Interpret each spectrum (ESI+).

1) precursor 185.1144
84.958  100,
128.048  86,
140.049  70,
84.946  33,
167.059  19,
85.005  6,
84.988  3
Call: Reads as inorganic or metal-containing ion. This scan alone may not settle the call. It comes off at 290 s.

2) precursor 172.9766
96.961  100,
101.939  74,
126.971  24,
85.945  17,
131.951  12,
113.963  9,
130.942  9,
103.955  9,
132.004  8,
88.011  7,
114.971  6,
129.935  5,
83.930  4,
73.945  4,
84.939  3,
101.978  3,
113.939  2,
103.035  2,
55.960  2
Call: Reads as inorganic or metal-containing ion. It comes off at 291 s.

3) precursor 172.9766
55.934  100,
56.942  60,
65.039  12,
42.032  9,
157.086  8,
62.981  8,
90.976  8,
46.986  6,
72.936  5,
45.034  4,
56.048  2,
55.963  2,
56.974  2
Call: Reads as inorganic or metal-containing ion. It comes off at 291 s.

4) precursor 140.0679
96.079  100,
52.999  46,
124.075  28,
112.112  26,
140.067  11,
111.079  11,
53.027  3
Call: C5H11NNaO2+; most likely C5H11NO2 as [M+Na]+. No structure assigned. It comes off at 292 s.
Candidates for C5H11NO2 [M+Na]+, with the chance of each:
- Amyl nitrite, CC(C)CCON=O: 0.17
- other: 0.83
Peak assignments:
- 52.999 CH2NaO+ (loss of C4H9NO)
- 96.079 C4H11NNa+ (loss of CO2)
- 140.067 C5H11NNaO2+ precursor

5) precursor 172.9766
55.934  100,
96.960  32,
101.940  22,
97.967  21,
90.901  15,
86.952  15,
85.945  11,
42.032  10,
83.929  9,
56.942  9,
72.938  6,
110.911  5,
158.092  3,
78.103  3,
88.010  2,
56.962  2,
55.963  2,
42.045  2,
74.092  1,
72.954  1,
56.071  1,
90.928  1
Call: Reads as inorganic or metal-containing ion. It comes off at 292 s.

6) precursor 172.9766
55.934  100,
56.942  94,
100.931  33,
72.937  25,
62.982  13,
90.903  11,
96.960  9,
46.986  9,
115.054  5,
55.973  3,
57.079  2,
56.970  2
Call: Reads as inorganic or metal-containing ion. It comes off at 292 s.

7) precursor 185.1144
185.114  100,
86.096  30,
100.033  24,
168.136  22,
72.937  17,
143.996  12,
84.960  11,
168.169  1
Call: Reads as inorganic or metal-containing ion. This scan alone may not settle the call. It comes off at 292 s.

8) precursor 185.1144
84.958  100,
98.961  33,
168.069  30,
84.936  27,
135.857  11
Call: Reads as inorganic or metal-containing ion. This scan alone may not settle the call. It comes off at 292 s.

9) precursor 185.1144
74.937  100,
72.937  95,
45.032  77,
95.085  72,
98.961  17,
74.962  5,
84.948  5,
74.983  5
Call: Reads as inorganic or metal-containing ion. This scan alone may not settle the call. It comes off at 292 s.

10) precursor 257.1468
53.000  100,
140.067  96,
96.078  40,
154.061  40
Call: Ion formula probably C10H22N2NaO4+. Likely class: Carboxylic acids and derivatives. It comes off at 293 s.
Peak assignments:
- 53.000 CH2NaO+
- 96.078 C4H11NNa+ (loss of C6H11NO4)
- 140.067 C5H11NNaO2+ (loss of C5H11NO2)

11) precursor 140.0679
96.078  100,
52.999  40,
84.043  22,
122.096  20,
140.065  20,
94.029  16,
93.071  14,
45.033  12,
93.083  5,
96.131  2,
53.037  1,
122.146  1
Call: C5H11NNaO2+; most likely C5H11NO2 as [M+Na]+. No structure assigned. It comes off at 294 s.
Candidates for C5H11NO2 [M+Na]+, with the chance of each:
- Amyl nitrite, CC(C)CCON=O: 0.17
- Isovaline, CCC(C)(N)C(=O)O: 0.06
- N-(2-hydroxypropyl)acetamide, CC(=O)NCC(C)O: 0.03
- other: 0.74
Peak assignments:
- 45.033 C2H5O+ (loss of C3H6NNaO)
- 52.999 CH2NaO+ (loss of C4H9NO)
- 84.043 C2H7NNaO+ (loss of C3H4O)
- 96.078 C4H11NNa+ (loss of CO2)

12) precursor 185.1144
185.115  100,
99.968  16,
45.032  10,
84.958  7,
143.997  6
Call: Reads as inorganic or metal-containing ion. This scan alone may not settle the call. It comes off at 296 s.

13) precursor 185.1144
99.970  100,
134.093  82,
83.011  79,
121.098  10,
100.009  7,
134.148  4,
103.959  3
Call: Reads as inorganic or metal-containing ion. This scan alone may not settle the call. It comes off at 296 s.

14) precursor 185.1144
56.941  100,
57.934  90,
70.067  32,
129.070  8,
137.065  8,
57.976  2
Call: Reads as inorganic or metal-containing ion. This scan alone may not settle the call. It comes off at 296 s.

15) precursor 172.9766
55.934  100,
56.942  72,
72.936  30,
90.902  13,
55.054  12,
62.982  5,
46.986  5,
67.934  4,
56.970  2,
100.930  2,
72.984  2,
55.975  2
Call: Reads as inorganic or metal-containing ion. It comes off at 297 s.

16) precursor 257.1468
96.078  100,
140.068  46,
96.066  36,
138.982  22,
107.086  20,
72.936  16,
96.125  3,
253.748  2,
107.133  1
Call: Ion formula probably C10H22N2NaO4+. It comes off at 298 s.
Peak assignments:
- 96.078 C4H11NNa+ (loss of C6H11NO4)
- 140.068 C5H11NNaO2+ (loss of C5H11NO2)

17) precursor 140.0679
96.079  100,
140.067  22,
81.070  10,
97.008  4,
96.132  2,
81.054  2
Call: C5H11NNaO2+; most likely C5H11NO2 as [M+Na]+. No structure assigned. It comes off at 298 s.
Peak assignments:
- 96.079 C4H11NNa+ (loss of CO2)
- 140.067 C5H11NNaO2+ precursor

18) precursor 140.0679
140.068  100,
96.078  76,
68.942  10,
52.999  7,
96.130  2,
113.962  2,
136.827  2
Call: C5H11NNaO2+; most likely C5H11NO2 as [M+Na]+. No structure assigned. It comes off at 299 s.
Candidates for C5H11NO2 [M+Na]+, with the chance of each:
- VALINE, CC(C)C(N)C(=O)O: 0.18
- Isovaline, CCC(C)(N)C(=O)O: 0.04
- other: 0.78
Peak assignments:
- 52.999 CH2NaO+ (loss of C4H9NO)
- 96.078 C4H11NNa+ (loss of CO2)
- 140.068 C5H11NNaO2+ precursor

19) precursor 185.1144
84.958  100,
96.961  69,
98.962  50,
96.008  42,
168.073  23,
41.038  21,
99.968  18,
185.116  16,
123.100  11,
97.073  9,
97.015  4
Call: Reads as inorganic or metal-containing ion. This scan alone may not settle the call. It comes off at 300 s.

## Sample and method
Organism or sample type: Aspergillus section Flavi
MS platform: Agilent Quadrupole Time-of-Flight LC/MS
Material: agar culture plugs
Extract: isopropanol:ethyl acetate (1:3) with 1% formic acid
Medium: Czapek yeast agar (CYA)
Time: 7 days
Data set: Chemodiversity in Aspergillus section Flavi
